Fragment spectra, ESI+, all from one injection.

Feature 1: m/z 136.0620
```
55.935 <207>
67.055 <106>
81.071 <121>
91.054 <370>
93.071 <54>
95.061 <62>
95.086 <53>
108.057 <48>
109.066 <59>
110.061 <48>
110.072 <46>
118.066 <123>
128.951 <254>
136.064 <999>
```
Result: Fragments with one fitting formula: 95.061 C5H7N2+, 91.054 C7H7+, 67.055 C5H7+. Commonly read as 91.054 (benzyl or tropylium), though other structures fit. No confident formula. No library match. RT = 2.3 min

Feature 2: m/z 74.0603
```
55.055 <16>
56.050 <475> (C3H6N+ loss of H2O)
57.034 <246> (C3H5O+ loss of NH3)
57.046 <36>
58.030 <68> (C2H4NO+ loss of CH4)
59.522 <89>
60.023 <11>
60.520 <24>
68.527 <22>
71.030 <54>
74.060 <999> (C3H8NO+ (precursor))
```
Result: C3H8NO+; most likely C3H7NO as [M+H]+. No structure assigned. RT = 2.2 min.
Possible structures for C3H7NO [M+H]+ (probability): 0.42 Aminoacetone, CC(=O)CN; 0.06 Acetone oxime, CC(C)=NO; 0.03 N-Methylacetamide, CNC(C)=O; 0.03 3-Aminopropanal, NCCC=O; 0.46 other

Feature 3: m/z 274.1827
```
67.055 <64> (C5H7+)
81.070 <426> (C6H9+)
95.086 <440> (C7H11+)
105.071 <71> (C8H9+)
119.087 <151>
121.102 <92> (C9H13+)
133.103 <72>
135.119 <187>
137.133 <999> (C10H17+)
138.138 <154>
161.132 <570> (C12H17+)
179.143 <346> (C12H19O+ loss of C2H9NOS)
180.148 <61>
257.160 <214>
```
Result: Best ion formula, uncertain: C14H28NO2S+. RT = 2.6 min

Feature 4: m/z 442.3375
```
57.034 <73> (C3H5O+)
59.050 <999> (C3H7O+)
60.053 <27>
115.077 <30>
117.091 <387> (C6H13O2+)
118.096 <37>
175.136 <115> (C12H17N+•)
233.175 <39>
425.318 <35>
```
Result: Likely PPG (7), CC(O)COC(C)COC(C)COC(C)COC(C)COC(C)COC(C)CO (C21H44O8, [M+NH4]+). Class: Organooxygen compounds. RT = 2.5 min.
Possible structures for C21H44O8 [M+NH4]+ (probability): 0.86 PPG (7), CC(O)COC(C)COC(C)COC(C)COC(C)COC(C)COC(C)CO; 0.03 CC(O)COCC(C)OCC(C)OCC(C)OCC(C)OCC(C)OCC(C)O; 0.11 other

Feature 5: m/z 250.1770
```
57.071 <108> (C4H9+)
59.050 <441> (C3H7O+)
81.071 <36> (C6H9+)
118.957 <23>
145.102 <25> (C11H13+)
153.950 <23>
250.178 <999> (C13H25NNaO2+ (precursor))
```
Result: C13H25NNaO2+; most likely C13H25NO2 as [M+Na]+. No structure assigned. This ion alone may not settle the call. RT = 2.7 min

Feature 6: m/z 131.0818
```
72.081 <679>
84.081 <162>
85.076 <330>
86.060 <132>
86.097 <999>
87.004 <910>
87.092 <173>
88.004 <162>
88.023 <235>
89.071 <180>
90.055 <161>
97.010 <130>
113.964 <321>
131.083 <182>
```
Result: C5H11N2O2+; most likely C5H10N2O2 as [M+H]+. No structure assigned. Some main peaks are unassigned, so the spectrum may be mixed. RT = 2.7 min

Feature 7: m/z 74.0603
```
55.055 <12>
56.050 <439> (C3H6N+ loss of H2O)
57.034 <243> (C3H5O+ loss of NH3)
57.046 <45>
58.030 <61> (C2H4NO+ loss of CH4)
58.999 <13>
59.521 <106>
60.022 <15>
60.521 <16>
68.527 <49>
69.028 <12>
71.029 <84>
71.530 <12>
74.060 <999> (C3H8NO+ (precursor))
```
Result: C3H8NO+; most likely C3H7NO as [M+H]+. No structure assigned. RT = 2.6 min.
Possible structures for C3H7NO [M+H]+ (probability): 0.42 Aminoacetone, CC(=O)CN; 0.06 Acetone oxime, CC(C)=NO; 0.03 N-Methylacetamide, CNC(C)=O; 0.03 3-Aminopropanal, NCCC=O; 0.46 other

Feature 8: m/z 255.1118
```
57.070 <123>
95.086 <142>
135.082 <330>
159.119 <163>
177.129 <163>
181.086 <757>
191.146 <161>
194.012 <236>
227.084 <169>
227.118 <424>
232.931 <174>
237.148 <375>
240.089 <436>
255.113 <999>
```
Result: Composition C15H15N2O2+; not identified further. This scan alone may not settle the call. Some main peaks are unassigned, so the spectrum may be mixed. RT = 2.6 min

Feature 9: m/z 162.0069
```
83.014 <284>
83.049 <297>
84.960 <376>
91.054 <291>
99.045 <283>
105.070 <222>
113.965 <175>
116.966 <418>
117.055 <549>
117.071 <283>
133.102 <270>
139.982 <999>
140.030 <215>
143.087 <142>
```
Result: Reads as inorganic or metal-containing ion. This scan alone may not settle the call. RT = 2.5 min

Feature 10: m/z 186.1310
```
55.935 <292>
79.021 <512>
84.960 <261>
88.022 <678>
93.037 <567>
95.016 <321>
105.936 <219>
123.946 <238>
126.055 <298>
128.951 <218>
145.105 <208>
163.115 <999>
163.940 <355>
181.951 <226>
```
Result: Best ion formula, uncertain: C10H20NS+. Some main peaks are unassigned, so the spectrum may be mixed. RT = 2.6 min

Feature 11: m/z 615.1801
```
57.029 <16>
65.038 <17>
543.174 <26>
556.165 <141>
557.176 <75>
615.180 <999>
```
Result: Candidate ion formulas, none certain: C23H35O19+ (score 0.13, explains 88%). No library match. RT = 2.8 min

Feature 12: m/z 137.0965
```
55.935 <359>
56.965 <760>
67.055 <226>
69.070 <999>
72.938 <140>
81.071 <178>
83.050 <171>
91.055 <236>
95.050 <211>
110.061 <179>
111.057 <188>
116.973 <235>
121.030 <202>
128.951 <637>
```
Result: Best ion formula, uncertain: C9H13O+. RT = 2.5 min

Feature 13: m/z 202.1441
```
84.960 <50>
114.128 <999> (C7H16N+ loss of C3H4O3)
115.131 <87>
156.138 <132> (C9H18NO+ loss of CH2O2)
160.133 <150> (C8H18NO2+ loss of C2H2O)
162.007 <44>
```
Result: Likely N-Acetylaminooctanoic acid, CCCCCCC(NC(C)=O)C(=O)O (C10H19NO3, [M+H]+). Class: Carboxylic acids and derivatives. RT = 2.4 min.
Possible structures for C10H19NO3 [M+H]+ (probability): 0.73 N-Acetylaminooctanoic acid, CCCCCCC(NC(C)=O)C(=O)O; 0.27 other

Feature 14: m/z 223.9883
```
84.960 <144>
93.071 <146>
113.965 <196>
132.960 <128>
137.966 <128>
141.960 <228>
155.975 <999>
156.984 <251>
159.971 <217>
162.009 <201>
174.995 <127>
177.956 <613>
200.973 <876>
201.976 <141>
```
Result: Reads as inorganic or metal-containing ion. RT = 2.6 min

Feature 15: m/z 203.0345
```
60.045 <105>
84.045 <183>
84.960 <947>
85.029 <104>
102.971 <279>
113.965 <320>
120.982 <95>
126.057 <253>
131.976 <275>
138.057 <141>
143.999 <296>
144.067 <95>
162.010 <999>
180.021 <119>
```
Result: Reads as calcium adduct ion (CaC6H10N3ONa+). RT = 2.5 min

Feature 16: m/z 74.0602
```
56.050 <432> (C3H6N+ loss of H2O)
57.034 <226> (C3H5O+ loss of NH3)
57.046 <41>
58.030 <50> (C2H4NO+ loss of CH4)
59.522 <89>
60.022 <11>
60.520 <16>
68.524 <14>
68.527 <61>
69.028 <16>
71.029 <75>
72.029 <12>
74.060 <999> (C3H8NO+ (precursor))
```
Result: C3H8NO+; most likely C3H7NO as [M+H]+. No structure assigned. RT = 2.4 min.
Possible structures for C3H7NO [M+H]+ (probability): 0.38 Aminoacetone, CC(=O)CN; 0.04 Propanamide, CCC(N)=O; 0.03 3-Aminopropanal, NCCC=O; 0.55 other

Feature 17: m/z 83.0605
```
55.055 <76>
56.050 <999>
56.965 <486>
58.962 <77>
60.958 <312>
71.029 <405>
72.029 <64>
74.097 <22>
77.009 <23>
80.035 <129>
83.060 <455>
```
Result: Composition C4H7N2+; not identified further. This scan alone may not settle the call. RT = 2.5 min

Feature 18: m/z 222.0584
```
118.065 <25>
119.049 <22>
155.975 <107>
156.983 <45>
174.993 <22>
176.053 <85> (C10H10NS+ loss of CH2O2)
177.956 <62>
178.122 <22>
199.996 <21>
200.972 <93>
204.048 <999> (C11H10NOS+ loss of H2O)
205.051 <159>
206.043 <35>
222.058 <572> (C11H12NO2S+ (precursor))
```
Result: C11H12NO2S+; most likely C11H11NO2S as [M+H]+. No structure assigned. RT = 2.3 min

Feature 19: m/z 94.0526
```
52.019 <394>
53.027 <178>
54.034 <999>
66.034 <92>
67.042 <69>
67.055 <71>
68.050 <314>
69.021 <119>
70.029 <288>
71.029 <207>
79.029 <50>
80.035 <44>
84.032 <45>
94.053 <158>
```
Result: Fragments with one fitting formula: 66.034 C4H4N+, 54.034 C3H4N+, 52.019 C3H2N+. No confident formula. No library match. RT = 2.7 min

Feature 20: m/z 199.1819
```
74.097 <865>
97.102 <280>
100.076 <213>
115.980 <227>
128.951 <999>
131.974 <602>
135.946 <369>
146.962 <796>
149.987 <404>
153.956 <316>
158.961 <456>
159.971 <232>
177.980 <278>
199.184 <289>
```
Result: C11H23N2O+; most likely C11H22N2O as [M+H]+. No structure assigned. Some main peaks are unassigned, so the spectrum may be mixed. RT = 2.2 min

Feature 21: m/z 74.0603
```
56.050 <426> (C3H6N+ loss of H2O)
57.034 <59> (C3H5O+ loss of NH3)
57.045 <78>
57.053 <15>
58.029 <75> (C2H4NO+ loss of CH4)
74.060 <999> (C3H8NO+ (precursor))
```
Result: C3H8NO+; most likely C3H7NO as [M+H]+. No structure assigned. RT = 2.7 min.
Possible structures for C3H7NO [M+H]+ (probability): 0.42 Aminoacetone, CC(=O)CN; 0.06 Acetone oxime, CC(C)=NO; 0.03 N-Methylacetamide, CNC(C)=O; 0.03 3-Aminopropanal, NCCC=O; 0.46 other

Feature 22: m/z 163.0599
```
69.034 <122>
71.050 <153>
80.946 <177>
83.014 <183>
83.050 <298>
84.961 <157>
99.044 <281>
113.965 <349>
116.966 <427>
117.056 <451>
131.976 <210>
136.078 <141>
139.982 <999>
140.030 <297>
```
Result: Composition C6H11O5+; not identified further. Some main peaks are unassigned, so the spectrum may be mixed. RT = 2.5 min

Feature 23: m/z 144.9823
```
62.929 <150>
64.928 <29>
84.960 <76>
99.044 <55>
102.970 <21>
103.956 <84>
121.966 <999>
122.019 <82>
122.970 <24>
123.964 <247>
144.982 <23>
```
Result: Reads as inorganic or metal-containing ion. RT = 2.4 min

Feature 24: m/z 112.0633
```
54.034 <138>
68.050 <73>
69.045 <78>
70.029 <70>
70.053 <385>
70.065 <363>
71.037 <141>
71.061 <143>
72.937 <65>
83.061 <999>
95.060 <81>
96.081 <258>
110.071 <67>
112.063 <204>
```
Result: Mass differences fit C2H2O to 70.053. Fragments with one fitting formula: 95.060 C5H7N2+, 83.061 C4H7N2+, 71.061 C3H7N2+, 70.065 C4H8N+, 70.029 C3H4NO+, 69.045 C3H5N2+, 68.050 C4H6N+, 54.034 C3H4N+. Commonly read as 70.065 (proline immonium), though other structures fit. No confident formula. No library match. RT = 2.7 min

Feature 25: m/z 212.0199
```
136.022 <27>
165.978 <69> (C7H4NS2+ loss of C2H6O)
167.994 <714> (C7H6NS2+ loss of C2H4O)
168.997 <66>
169.989 <47>
194.010 <779> (C9H8NS2+ loss of H2O)
195.013 <101>
196.005 <49>
212.020 <999> (C9H10NOS2+ (precursor))
```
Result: Likely 2-(1,3-benzothiazol-2-ylsulfanyl)ethanol, OCCSc1nc2ccccc2s1 (C9H9NOS2, [M+H]+). Class: Benzothiazoles. RT = 2.5 min.
Possible structures for C9H9NOS2 [M+H]+ (probability): 0.79 2-(1,3-benzothiazol-2-ylsulfanyl)ethanol, OCCSc1nc2ccccc2s1; 0.21 other

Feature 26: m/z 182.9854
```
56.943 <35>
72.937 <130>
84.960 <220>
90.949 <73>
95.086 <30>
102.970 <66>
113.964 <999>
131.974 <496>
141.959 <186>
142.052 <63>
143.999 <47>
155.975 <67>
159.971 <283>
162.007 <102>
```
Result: Reads as inorganic or metal-containing ion. RT = 2.6 min

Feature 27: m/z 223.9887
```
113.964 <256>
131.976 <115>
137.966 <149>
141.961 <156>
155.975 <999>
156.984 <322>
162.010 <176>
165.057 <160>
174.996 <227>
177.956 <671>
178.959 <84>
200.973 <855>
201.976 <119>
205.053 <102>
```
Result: Reads as inorganic or metal-containing ion. RT = 2.2 min

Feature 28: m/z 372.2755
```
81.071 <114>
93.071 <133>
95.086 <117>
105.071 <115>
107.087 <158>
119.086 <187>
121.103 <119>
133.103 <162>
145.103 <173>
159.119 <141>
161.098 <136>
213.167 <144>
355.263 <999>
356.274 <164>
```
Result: Composition C20H38NO5+; not identified further. This scan alone may not settle the call. Some main peaks are unassigned, so the spectrum may be mixed. RT = 2.8 min

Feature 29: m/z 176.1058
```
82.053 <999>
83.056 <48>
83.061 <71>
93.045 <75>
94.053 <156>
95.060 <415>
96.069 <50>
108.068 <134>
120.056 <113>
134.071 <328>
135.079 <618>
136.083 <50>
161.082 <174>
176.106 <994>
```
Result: No confident formula. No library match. RT = 2.7 min

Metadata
Species: Mus musculus
Mass spectrometer: Q-Exactive
Preparation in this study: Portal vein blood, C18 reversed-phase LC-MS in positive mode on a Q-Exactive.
Genotype: LDLR knockout
Time: 8 weeks
Latitude and longitude as deposited: 32.84 N, 117.26 W
Method: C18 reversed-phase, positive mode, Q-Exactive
Medium: high-fat diet
Material: portal vein blood
Treatment: air (control)
Title: Mouse Blood Metabolites
